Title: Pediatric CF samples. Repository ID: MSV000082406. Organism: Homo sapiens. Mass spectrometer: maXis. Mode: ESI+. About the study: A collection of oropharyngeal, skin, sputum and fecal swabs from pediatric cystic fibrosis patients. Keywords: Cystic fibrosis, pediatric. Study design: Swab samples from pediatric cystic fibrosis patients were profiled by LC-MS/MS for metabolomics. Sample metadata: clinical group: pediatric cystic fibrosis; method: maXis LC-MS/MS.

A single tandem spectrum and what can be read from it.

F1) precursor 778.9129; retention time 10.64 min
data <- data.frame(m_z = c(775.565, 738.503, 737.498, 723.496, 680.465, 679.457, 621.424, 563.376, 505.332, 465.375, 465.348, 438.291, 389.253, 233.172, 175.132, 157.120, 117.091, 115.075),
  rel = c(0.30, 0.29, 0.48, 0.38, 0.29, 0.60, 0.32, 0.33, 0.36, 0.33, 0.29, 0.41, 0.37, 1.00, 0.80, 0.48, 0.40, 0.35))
Fragments with one fitting formula: 117.091 C6H13O2+, 115.075 C6H11O2+. No confident formula. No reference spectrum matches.
